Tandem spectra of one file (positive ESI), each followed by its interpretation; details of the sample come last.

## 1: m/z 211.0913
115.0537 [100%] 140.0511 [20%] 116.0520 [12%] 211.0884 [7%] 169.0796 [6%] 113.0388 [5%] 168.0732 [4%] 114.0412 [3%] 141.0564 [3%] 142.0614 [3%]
Formula candidates: C10H15N2OS+ (70% of fragment height). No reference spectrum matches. RT 16.2 min.

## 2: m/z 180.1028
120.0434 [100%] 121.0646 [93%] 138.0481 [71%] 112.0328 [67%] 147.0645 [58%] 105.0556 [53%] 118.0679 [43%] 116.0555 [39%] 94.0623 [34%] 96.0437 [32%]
Ion C10H14NO2+, likely [M+H]+ of C10H13NO2; structure open. Some main peaks are unassigned, so the spectrum may be mixed. RT 13.7 min.

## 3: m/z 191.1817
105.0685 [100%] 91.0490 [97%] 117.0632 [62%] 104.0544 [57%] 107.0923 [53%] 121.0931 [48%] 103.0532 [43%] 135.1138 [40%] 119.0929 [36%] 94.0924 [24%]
Ion formula probably C14H23+. A better scan would help confirm this. Some main peaks are unassigned, so the spectrum may be mixed. RT 19.9 min.

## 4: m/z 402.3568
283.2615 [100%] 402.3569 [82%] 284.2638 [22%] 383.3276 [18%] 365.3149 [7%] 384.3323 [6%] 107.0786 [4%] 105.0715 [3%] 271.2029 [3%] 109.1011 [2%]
Tentatively 2-hexadecanoyloxyethyl-bis(2-hydroxyethyl)-methylazanium, CCCCCCCCCCCCCCCC(=O)OCC[N+](C)(CCO)CCO or a related isomer (C23H48NO4, [M]+). A better scan would help confirm this. (p = 0.64). RT 20.6 min.
Possible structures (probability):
- 2-hexadecanoyloxyethyl-bis(2-hydroxyethyl)-methylazanium, CCCCCCCCCCCCCCCC(=O)OCC[N+](C)(CCO)CCO as [M]+ 0.64
- 2-[2-[2-(methylamino)ethoxy]ethoxy]ethyl hexadecanoate, CCCCCCCCCCCCCCCC(=O)OCCOCCOCCNC as [M+H]+ 0.03
- other 0.33
Assigned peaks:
- 402.3569 precursor
- 283.2615 C18H35O2+

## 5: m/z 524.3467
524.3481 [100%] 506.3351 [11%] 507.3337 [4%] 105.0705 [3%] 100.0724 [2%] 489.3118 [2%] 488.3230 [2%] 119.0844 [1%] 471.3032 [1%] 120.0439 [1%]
Neutral losses: H2O to 506.3351, 2 H2O to 488.3230. No formula scored well. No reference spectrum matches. RT 16.0 min.

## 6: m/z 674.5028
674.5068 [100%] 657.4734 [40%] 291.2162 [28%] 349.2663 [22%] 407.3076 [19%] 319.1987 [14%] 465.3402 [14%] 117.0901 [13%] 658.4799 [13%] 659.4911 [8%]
Neutral losses: NH3 to 657.4734. Formula candidates: C39H68N3O6+ (85% of fragment height). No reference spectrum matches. RT 20.2 min.

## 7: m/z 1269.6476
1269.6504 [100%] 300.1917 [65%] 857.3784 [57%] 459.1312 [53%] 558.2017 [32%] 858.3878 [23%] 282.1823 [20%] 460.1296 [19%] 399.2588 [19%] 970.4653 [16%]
Tentatively Cactinomycin, CCC(C)C1NC(=O)C(NC(=O)c2c3nc4c(C(=O)NC5C(=O)NC(C(C)C)C(=O)N6CCCC6C(=O)N(C)CC(=O)N(C)C(C(C)C)C(=O)OC5C)ccc(C)c4oc-3c(C)c(=O)c2N)C(C)OC(=O)C(C(C)C)N(C)C(=O)CN(C)C(=O)C2CCCN2C1=O or a related isomer (C63H88N12O16, [M+H]+). (p = 0.51). RT 20.2 min.

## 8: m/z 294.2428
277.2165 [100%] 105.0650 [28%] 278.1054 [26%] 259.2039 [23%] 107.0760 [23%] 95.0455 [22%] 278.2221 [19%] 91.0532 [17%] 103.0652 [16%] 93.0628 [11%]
Ion formula C18H32NO2+; adduct and structure open. RT 12.2 min.

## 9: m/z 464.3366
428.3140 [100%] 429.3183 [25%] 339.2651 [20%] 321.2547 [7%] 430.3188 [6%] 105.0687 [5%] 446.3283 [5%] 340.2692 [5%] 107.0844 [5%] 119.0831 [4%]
Likely CC(CCC(=O)NCCC(=O)O)C1CCC2C3CCC4CC(O)CCC4(C)C3CC(O)C12C or a close isomer (C27H45NO5, [M+H]+). Likely class: Steroids and steroid derivatives. (p = 0.74). RT 18.3 min.
Assigned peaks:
- 446.3283 C27H44NO4+ (H2O lost)
- 428.3140 C27H42NO3+ (2 H2O lost)
- 339.2651 C24H35O+
- 321.2547 C24H33+
- 107.0844 C8H11+
- 105.0687 C8H9+

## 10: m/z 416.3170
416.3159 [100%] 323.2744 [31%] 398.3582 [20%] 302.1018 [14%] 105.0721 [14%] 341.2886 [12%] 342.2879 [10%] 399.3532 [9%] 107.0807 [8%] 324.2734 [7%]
Likely Glycolithocholic acid, CC(CCC(=O)NCC(=O)O)C1CCC2C3CCC4CC(O)CCC4(C)C3CCC12C or a close isomer (C26H43NO4, [M+H-H2O]+). RT 20.6 min.

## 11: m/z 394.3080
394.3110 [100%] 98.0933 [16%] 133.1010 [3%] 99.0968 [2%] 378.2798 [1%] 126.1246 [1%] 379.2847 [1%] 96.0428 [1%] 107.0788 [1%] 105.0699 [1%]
Ion formula C27H40NO+; adduct and structure open. RT 15.0 min.

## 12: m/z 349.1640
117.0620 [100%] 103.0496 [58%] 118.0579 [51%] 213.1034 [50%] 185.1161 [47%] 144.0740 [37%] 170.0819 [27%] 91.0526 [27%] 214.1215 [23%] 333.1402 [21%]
No formula scored well. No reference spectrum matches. RT 13.1 min.

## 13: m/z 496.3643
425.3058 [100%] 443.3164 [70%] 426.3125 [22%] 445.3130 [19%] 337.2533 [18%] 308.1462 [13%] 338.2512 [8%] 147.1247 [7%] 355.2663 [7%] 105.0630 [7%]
Ion formula probably C28H50NO6+. Likely class: Steroids and steroid derivatives. (p = 0.88). RT 20.5 min.
Assigned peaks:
- 443.3164 C28H43O4+ (2 H2O + NH3 lost)
- 425.3058 C28H41O3+ (H9NO3 lost)
- 338.2512 C16H36NO6+
- 337.2533 C17H37O6+

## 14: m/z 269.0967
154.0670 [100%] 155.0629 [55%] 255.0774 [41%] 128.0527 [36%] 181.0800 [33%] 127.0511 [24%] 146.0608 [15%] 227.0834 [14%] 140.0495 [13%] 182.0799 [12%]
Neutral losses: C2H2O to 227.0834. Formula candidates: C12H17N2O3S+ (90% of fragment height). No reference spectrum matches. RT 17.7 min.

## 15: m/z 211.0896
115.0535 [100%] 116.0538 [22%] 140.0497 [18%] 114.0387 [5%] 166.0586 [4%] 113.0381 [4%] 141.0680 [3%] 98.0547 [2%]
Formula candidates: C10H15N2OS+ (52% of fragment height). If right, neutral C10H14N2OS, [M+H]+. Under C10H15N2OS+: assigned ions: 116.0538 C5H10NS+, 115.0535 C9H7+. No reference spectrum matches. RT 16.0 min.

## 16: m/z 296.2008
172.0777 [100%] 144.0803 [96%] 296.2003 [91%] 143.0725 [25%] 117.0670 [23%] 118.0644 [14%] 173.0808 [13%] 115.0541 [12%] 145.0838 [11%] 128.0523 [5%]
Ion formula probably C20H26NO+. RT 19.6 min.

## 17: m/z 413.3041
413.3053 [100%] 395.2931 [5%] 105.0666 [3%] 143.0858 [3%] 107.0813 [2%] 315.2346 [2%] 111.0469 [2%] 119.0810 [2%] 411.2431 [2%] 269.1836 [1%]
Ion formula probably C27H41O3+. RT 17.8 min.

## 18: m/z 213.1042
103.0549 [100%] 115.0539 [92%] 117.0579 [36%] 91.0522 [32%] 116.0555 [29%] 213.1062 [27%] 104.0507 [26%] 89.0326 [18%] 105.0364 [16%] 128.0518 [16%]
Formula candidates: C13H13N2O+ (52% of fragment height). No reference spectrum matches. RT 13.0 min.

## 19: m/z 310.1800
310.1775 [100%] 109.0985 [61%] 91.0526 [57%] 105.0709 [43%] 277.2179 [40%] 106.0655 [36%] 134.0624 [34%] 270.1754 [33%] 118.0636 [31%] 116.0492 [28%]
Ion formula C20H24NO2+; adduct and structure open. This ion alone may not settle the call. RT 13.6 min.

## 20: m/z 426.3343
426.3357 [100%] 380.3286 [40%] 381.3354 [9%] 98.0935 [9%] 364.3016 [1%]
Ion formula probably C28H44NO2+. (p = 0.89). RT 16.3 min.
Assigned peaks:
- 426.3357 precursor
- 380.3286 C27H42N+ (CH2O2 lost)

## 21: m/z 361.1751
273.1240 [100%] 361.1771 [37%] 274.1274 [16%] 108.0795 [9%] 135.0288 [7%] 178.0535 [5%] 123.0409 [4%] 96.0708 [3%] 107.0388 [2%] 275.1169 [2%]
Formula candidates: C19H25N2O5+ (81% of fragment height). If right, neutral C19H24N2O5, [M+H]+. Under C19H25N2O5+: peaks explained: 273.1240 C15H17N2O3+, 135.0288 C4H7O5+, 108.0795 C7H10N+. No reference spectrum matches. RT 12.2 min.

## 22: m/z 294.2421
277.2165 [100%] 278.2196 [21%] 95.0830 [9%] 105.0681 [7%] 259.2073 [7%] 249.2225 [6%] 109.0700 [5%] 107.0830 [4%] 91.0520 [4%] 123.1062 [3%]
Ion formula probably C18H32NO2+. (p = 0.80). RT 18.9 min.
Assigned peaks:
- 277.2165 C18H29O2+ (NH3 lost)
- 259.2073 C18H27O+ (H2O + NH3 lost)
- 249.2225 C17H29O+ (CH3NO lost)
- 105.0681 C8H9+

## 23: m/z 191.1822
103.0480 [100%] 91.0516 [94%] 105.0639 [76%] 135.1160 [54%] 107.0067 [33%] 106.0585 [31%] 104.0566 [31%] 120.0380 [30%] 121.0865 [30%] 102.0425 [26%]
No formula scored well. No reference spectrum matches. RT 19.8 min.

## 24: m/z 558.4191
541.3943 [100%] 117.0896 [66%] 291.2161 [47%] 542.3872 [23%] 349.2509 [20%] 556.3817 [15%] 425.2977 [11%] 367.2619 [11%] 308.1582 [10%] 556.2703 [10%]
Neutral losses: NH3 to 541.3943. No formula scored well. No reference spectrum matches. RT 17.4 min.

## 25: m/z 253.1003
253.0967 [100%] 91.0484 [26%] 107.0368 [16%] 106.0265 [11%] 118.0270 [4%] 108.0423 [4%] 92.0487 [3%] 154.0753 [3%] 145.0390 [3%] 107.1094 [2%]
Neutral losses: C6H10O5 to 91.0484. Formula candidates: C12H17N2O2S+ (81% of fragment height). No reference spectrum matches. RT 13.3 min.

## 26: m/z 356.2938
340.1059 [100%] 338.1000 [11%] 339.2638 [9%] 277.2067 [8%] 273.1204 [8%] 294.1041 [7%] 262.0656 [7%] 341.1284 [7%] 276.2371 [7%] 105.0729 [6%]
Ion formula C24H38NO+; adduct and structure open. This ion alone may not settle the call. Some main peaks are unassigned, so the spectrum may be mixed. RT 15.6 min.

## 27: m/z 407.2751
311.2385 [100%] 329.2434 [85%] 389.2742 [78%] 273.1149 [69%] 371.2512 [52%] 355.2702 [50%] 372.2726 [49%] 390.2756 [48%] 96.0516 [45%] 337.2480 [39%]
Ion formula probably C24H39O5+. This spectrum alone may not be enough to confirm it. Some main peaks are unassigned, so the spectrum may be mixed. RT 16.8 min.

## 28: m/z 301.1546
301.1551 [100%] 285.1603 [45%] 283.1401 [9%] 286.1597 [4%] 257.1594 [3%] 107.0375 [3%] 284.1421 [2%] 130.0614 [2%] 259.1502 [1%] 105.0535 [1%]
Ion formula probably C17H21N2O3+. RT 12.7 min.

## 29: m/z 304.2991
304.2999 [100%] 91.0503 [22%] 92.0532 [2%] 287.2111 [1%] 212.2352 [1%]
Ion formula C21H38N+; adduct and structure open. RT 18.8 min.

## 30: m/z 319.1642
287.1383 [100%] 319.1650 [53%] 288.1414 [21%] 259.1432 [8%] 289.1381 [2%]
Ion C17H23N2O4+, likely [M+H]+ of C17H22N2O4; structure open. (p = 0.87). RT 15.3 min.
Assigned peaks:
- 319.1650 precursor
- 287.1383 C16H19N2O3+ (CH4O lost)
- 259.1432 C15H19N2O2+ (C2H4O2 lost)

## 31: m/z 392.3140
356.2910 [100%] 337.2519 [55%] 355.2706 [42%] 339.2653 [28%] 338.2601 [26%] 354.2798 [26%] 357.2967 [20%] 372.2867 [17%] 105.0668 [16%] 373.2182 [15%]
Ion formula probably C24H42NO3+. This ion alone may not settle the call. RT 15.7 min.

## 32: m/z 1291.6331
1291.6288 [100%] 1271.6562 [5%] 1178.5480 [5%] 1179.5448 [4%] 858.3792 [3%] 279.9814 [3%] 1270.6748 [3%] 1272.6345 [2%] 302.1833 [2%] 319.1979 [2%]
Ion formula C63H88N12NaO16+; adduct and structure open. Likely class: Peptidomimetics. This ion alone may not settle the call. (p = 0.98). RT 20.3 min.

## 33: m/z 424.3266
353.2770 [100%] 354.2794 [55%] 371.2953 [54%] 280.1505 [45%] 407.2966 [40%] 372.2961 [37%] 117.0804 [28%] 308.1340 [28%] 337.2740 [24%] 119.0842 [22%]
Neutral losses: NH3 to 407.2966. No formula scored well. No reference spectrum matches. RT 19.1 min.

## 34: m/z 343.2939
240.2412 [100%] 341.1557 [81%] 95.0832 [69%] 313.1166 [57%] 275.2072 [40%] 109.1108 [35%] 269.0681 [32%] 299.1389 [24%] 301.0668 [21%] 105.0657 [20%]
Ion formula probably C19H39N2O3+. A better scan would help confirm this. Some main peaks are unassigned, so the spectrum may be mixed. RT 16.0 min.

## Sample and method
Sample origin: Bacteria (unidentified marine isolate)
Mass spectrometer: micrOTOF-Q II
Run details: material: bacterial culture extract; method: C18 reverse phase, ESI positive, micrOTOF-Q II; insecticidal activity class: C; medium: A1 liquid medium; extract: ethyl acetate
Dataset: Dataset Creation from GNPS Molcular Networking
